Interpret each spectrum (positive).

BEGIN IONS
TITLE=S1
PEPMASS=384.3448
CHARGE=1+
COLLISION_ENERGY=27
81.070 11 C6H9+
83.085 16 C6H11+
85.101 6 C6H13+
93.069 5 C7H9+
95.085 18 C7H11+
97.064 6 C6H9O+
97.101 26 C7H13+
100.075 9 C5H10NO+
107.085 5 C8H11+
109.101 14 C8H13+
111.080 5 C7H11O+
111.116 16 C8H15+
114.091 10 C6H12NO+
121.101 13 C9H13+
123.116 9 C9H15+
125.095 7 C8H13O+
125.131 6 C9H17+
128.106 7 C7H14NO+
135.116 21 C10H15+
137.132 5 C10H17+
139.111 7 C9H15O+
142.122 5 C8H16NO+
149.132 13 C11H17+
153.126 5 C10H17O+
156.137 6 C9H18NO+
163.147 9 C12H19+
170.153 5 C10H20NO+
177.162 4 C13H21+
184.168 4 C11H22NO+
191.178 5 C14H23+
202.216 12 C12H28NO+
230.246 7 C14H32NO+
303.303 39 C22H39+ loss of CH7NO3
321.313 46 C22H41O+ loss of CH5NO2
338.339 100 C22H44NO+ loss of CH2O2
367.354 42
END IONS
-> Ion C23H46NO3+, likely [M+H]+ of C23H45NO3; structure open. This scan alone may not settle the call. Confidence 0.80. tR 505 s.

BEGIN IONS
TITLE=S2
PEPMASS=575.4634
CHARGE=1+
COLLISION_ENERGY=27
81.070 21 C6H9+
93.069 10 C7H9+
95.085 26 C7H11+
97.101 11 C7H13+
99.080 25 C6H11O+
107.085 11 C8H11+
109.101 18 C8H13+
119.085 11 C9H11+
121.101 12 C9H13+
123.116 9 C9H15+
125.095 14 C8H13O+
133.100 19 C10H13+
135.116 17 C10H15+
145.100 8 C11H13+
147.116 8 C11H15+
149.132 15 C11H17+
151.111 51 C10H15O+
159.116 8 C12H15+
161.131 22 C12H17+
163.111 24 C11H15O+
173.116 7 C9H17O3+
175.147 8 C13H19+
177.126 7 C12H17O+
179.142 17 C12H19O+
189.111 19 C9H17O4+
195.137 9 C12H19O2+
241.193 8 C18H25+
259.204 17 C18H27O+
263.235 13 C18H31O+
275.199 7 C18H27O2+
277.214 100 C18H29O2+
295.225 72 C18H31O3+
389.339 10 C26H45O2+
457.365 9 C30H49O3+
461.359 7 C29H49O4+
557.453 21 C36H61O4+ loss of H2O
END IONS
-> Ion formula probably C36H63O5+. This scan alone may not settle the call. Confidence 0.76. tR 508 s.

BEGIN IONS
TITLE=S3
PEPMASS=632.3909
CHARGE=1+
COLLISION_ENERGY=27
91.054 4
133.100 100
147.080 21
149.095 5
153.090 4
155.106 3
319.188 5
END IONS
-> Low-mass fragments fit 133.100 C10H13+. Formula candidates: C34H54N3O8+ (100% of fragment height); C32H59NO9P+ (100% of fragment height). tR 507 s.

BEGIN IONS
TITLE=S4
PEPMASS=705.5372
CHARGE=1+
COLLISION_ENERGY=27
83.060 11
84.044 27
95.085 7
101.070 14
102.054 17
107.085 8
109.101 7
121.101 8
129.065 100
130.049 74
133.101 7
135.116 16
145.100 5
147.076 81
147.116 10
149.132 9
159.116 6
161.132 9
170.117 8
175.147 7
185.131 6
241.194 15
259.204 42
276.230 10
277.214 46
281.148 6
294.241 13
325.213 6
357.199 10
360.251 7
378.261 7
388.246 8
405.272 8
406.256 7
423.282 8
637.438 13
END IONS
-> Low-mass fragments fit 161.132 C12H17+, 159.116 C12H15+, 149.132 C11H17+, 147.116 C11H15+, 135.116 C10H15+, 133.101 C10H13+, 130.049 C5H8NO3+, 121.101 C9H13+, 109.101 C8H13+, 107.085 C8H11+, 102.054 C4H8NO2+, 101.070 C4H9N2O+, 95.085 C7H11+, 84.044 C4H6NO+, 83.060 C4H7N2+. tR 507 s.

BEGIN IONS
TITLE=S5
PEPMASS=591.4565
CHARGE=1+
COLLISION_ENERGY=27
277.214 1
317.206 2 C18H30NaO3+
335.217 28 C18H32NaO4+
573.446 1
591.456 100 precursor
END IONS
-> The ion is C34H64NaO6+. This scan alone may not settle the call. Confidence 0.95. tR 507 s.

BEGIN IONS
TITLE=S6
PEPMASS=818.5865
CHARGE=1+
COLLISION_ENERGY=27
86.096 6 C5H12N+
184.072 100 C5H15NO4P+
635.461 52 C34H68O8P+
750.503 4
759.451 14
818.586 2 precursor
END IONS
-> Likely the lipid PC 36:2;O2 (C44H84NO10P, [M+H]+). This scan alone may not settle the call. Confidence 0.76. tR 506 s.

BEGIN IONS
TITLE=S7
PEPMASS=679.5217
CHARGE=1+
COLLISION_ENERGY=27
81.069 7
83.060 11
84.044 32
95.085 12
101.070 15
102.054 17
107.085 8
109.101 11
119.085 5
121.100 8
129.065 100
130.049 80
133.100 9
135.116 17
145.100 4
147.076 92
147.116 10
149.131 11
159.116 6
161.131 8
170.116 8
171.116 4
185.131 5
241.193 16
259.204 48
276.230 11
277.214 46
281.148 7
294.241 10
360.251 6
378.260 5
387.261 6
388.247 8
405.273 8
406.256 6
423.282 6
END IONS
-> Low-mass fragments fit 161.131 C12H17+, 159.116 C12H15+, 149.131 C11H17+, 147.116 C11H15+, 135.116 C10H15+, 133.100 C10H13+, 130.049 C5H8NO3+, 121.100 C9H13+, 109.101 C8H13+, 107.085 C8H11+, 102.054 C4H8NO2+, 101.070 C4H9N2O+, 95.085 C7H11+, 84.044 C4H6NO+, 83.060 C4H7N2+, 81.069 C6H9+. tR 505 s.

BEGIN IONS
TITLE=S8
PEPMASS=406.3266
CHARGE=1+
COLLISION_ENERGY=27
360.321 100 C22H43NNaO+ loss of CH2O2
406.326 54 precursor
END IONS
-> Ion formula probably C23H45NNaO3+. This scan alone may not settle the call. Confidence 0.84. tR 500 s.
Candidates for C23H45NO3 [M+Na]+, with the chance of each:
- Serinolamide A, CCCCCCCCCCCCCC=CCCC(=O)N(C)C(CO)COC (11%)
- 11-(dodecanoylamino)undecanoic acid, CCCCCCCCCCCC(=O)NCCCCCCCCCCC(=O)O (3%)
- not listed (86%)

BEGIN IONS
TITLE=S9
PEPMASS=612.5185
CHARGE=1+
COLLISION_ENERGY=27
81.069 13 C6H9+
83.085 6 C6H11+
93.069 6 C7H9+
95.085 17 C7H11+
97.101 8 C7H13+
109.101 17 C8H13+
121.101 13 C9H13+
123.116 9 C9H15+
125.095 6 C8H13O+
133.100 5 C10H13+
135.116 12 C10H15+
137.095 5 C9H13O+
137.132 6 C10H17+
139.111 9 C9H15O+
147.116 7 C11H15+
149.132 11 C11H17+
151.111 7 C10H15O+
155.106 12 C9H15O2+
161.132 10 C12H17+
165.126 6 C11H17O+
173.116 10 C9H17O3+
179.142 6 C12H19O+
189.111 9 C9H17O4+
195.137 9 C12H19O2+
241.194 7 C18H25+
249.220 9 C17H29O+
259.204 10 C18H27O+
261.220 10 C18H29O+
265.251 15 C18H33O+
277.214 100 C18H29O2+
278.218 9
279.230 65 C18H31O2+
295.225 57 C18H31O3+
296.228 9
297.243 7
577.478 9 C36H65O5+ loss of H2O + NH3
END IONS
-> Ion C36H70NO6+, likely [M+NH4]+ of C36H66O6; structure open. Confidence 0.87. tR 508 s.

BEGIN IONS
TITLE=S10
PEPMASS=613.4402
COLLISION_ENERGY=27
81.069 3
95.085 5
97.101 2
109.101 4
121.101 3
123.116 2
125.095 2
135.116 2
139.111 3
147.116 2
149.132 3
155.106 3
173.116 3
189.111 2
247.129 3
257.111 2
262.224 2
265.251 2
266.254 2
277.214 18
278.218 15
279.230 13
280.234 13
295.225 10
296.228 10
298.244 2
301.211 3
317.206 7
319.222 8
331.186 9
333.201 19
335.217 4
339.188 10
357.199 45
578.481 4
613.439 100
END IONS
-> Low-mass fragments fit 149.132 C11H17+, 147.116 C11H15+, 135.116 C10H15+, 121.101 C9H13+, 109.101 C8H13+, 95.085 C7H11+, 81.069 C6H9+. tR 507 s.

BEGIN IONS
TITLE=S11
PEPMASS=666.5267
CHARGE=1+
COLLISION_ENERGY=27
81.069 44 C6H9+
83.085 13 C6H11+
93.069 20 C7H9+
95.085 52 C7H11+
97.101 14 C7H13+
99.080 32 C6H11O+
107.085 19 C8H11+
109.101 39 C8H13+
121.100 27 C9H13+
123.116 20 C9H15+
125.095 15 C8H13O+
133.101 17 C10H13+
135.116 32 C10H15+
137.132 12 C10H17+
147.116 28 C11H15+
149.131 26 C11H17+
153.127 12 C10H17O+
161.131 18 C12H17+
163.147 21 C12H19+
165.126 16 C11H17O+
173.131 13 C13H17+
179.142 13 C12H19O+
227.126 55 C12H19O4+
229.142 21 C12H21O4+
243.209 20 C18H27+
261.220 36 C18H29O+
277.214 36 C18H29O2+
279.230 51 C18H31O2+
335.256 34 C21H35O3+
337.271 100 C21H37O3+
351.251 37 C21H35O4+
353.266 79 C21H37O4+
491.369 31 C30H51O5+
531.401 75
613.479 34 C39H65O5+ loss of 2 H2O + NH3
631.489 26 C39H67O6+ loss of H2O + NH3
END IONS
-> Ion formula probably C39H72NO7+. tR 506 s.

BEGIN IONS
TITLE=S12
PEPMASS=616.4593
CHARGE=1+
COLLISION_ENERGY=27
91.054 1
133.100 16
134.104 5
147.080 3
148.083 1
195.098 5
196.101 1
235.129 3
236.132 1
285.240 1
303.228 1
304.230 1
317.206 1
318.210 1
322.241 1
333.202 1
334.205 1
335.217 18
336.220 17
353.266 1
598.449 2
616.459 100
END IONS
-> Ion formula probably C36H64NaO6+. The selected precursor is its M+1 isotope peak. Confidence 0.73. tR 507 s.

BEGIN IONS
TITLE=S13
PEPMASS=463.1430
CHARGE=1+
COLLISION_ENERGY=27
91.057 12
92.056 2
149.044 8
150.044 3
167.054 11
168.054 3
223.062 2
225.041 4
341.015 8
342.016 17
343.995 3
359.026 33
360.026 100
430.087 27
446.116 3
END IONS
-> Reads as siloxane background ion. This scan alone may not settle the call. Confidence 0.93. tR 502 s.

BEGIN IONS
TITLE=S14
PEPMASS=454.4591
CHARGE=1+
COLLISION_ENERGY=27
133.085 1
165.090 2
188.090 1
198.220 5 C13H28N+
207.100 51
226.251 23 C15H32N+
230.246 20 C14H32NO+
244.262 3 C15H34NO+
254.771 1
255.230 21 C16H31O2+
258.277 20 C16H36NO+
283.261 6 C18H35O2+
286.309 1
407.691 1
407.762 1
407.792 2
413.263 10
454.460 100 precursor
END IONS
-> Ion formula probably C29H60NO2+. Confidence 0.62. The spectrum may be mixed. tR 501 s.

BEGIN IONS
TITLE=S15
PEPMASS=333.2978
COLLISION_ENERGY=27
83.085 8 C6H11+
85.101 100 C6H13+
89.059 9
112.123 7
117.090 16 C6H13O2+
122.014 8
297.864 7
END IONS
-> [M+H]+ of C19H40O4; a weak lead is 2-[2-(2-tridecoxyethoxy)ethoxy]ethanol, CCCCCCCCCCCCCOCCOCCOCCO or something close to it. Confidence 0.50. tR 504 s.
Candidates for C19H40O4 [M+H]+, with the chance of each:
- 1-[1-(1-decoxypropan-2-yloxy)propan-2-yloxy]propan-2-ol, CCCCCCCCCCOCC(C)OCC(C)OCC(C)O (26%)
- 2-[2-(2-tridecoxyethoxy)ethoxy]ethanol, CCCCCCCCCCCCCOCCOCCOCCO (11%)
- CC(CO)OCC(C)OCC(C)OC(C)(C)C(C)CC(C)(C)C (3%)
- not listed (60%)

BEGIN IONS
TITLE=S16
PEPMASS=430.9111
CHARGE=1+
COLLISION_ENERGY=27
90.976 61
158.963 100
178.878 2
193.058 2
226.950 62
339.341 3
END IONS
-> Reads as inorganic or metal-containing ion. Confidence 0.80. tR 503 s.

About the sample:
Source: Helicoverpa armigera
Mass spectrometer: Thermo Fusion Tribrid Orbitrap
Method: positive mode
Treatment: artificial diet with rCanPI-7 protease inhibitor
Material: whole larvae
Medium: artificial diet
Time: early response (0.5-6 h)
Sample: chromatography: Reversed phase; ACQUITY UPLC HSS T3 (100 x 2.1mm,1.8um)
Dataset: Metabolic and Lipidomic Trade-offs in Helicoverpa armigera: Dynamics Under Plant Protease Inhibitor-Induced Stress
